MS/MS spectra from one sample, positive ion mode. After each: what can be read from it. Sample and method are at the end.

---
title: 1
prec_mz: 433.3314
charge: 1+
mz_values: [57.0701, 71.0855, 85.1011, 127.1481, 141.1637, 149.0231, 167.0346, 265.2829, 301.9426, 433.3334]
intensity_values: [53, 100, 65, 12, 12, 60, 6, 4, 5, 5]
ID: Likely formula C27H44O4 ([M+H]+, ion C27H45O4+). Class: Benzene and substituted derivatives. Confidence 0.91. Observed at 1.4 min.
Candidates for C27H44O4 [M+H]+, with the chance of each: 14% CC(C)CCCCCCCOC(=O)c1ccccc1C(=O)OCCCCCCC(C)C; 9% 2-O-decyl 1-O-nonyl benzene-1,2-dicarboxylate, CCCCCCCCCCOC(=O)c1ccccc1C(=O)OCCCCCCCCC; 77% other
Peak assignments: 433.3334 C27H45O4+ precursor; 149.0231 C8H5O3+; 141.1637 C10H21+; 127.1481 C9H19+; 85.1011 C6H13+; 71.0855 C5H11+; 57.0701 C4H9+

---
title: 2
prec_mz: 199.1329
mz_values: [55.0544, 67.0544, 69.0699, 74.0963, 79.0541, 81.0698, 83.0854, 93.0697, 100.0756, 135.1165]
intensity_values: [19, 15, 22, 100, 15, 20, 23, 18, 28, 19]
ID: The ion is C11H19O3+. Confidence 0.99. Observed at 1.4 min.
Peak assignments: 135.1165 C10H15+ loss of CH2O2 + H2O; 93.0697 C7H9+ loss of C4H10O3; 83.0854 C6H11+ loss of C5H8O3; 81.0698 C6H9+ loss of C5H10O3; 79.0541 C6H7+ loss of C5H12O3; 69.0699 C5H9+ loss of C6H10O3; 67.0544 C5H7+ loss of C6H12O3; 55.0544 C4H7+ loss of C7H12O3

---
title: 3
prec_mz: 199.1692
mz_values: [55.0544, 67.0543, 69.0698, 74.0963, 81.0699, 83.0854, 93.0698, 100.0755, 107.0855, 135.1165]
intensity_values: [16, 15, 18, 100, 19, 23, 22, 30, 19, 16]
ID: Likely formula C12H22O2 ([M+H]+, ion C12H23O2+). Confidence 0.71. Observed at 1.4 min.
Peak assignments: 135.1165 C10H15+ loss of C2H8O2; 107.0855 C8H11+ loss of C4H12O2; 93.0698 C7H9+ loss of C5H14O2; 83.0854 C6H11+ loss of C6H12O2; 81.0699 C6H9+ loss of C6H14O2; 69.0698 C5H9+ loss of C7H14O2; 67.0543 C5H7+ loss of C7H16O2; 55.0544 C4H7+ loss of C8H16O2

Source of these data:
Mass spectrometer: Q Exactive
Run type: blank
Study: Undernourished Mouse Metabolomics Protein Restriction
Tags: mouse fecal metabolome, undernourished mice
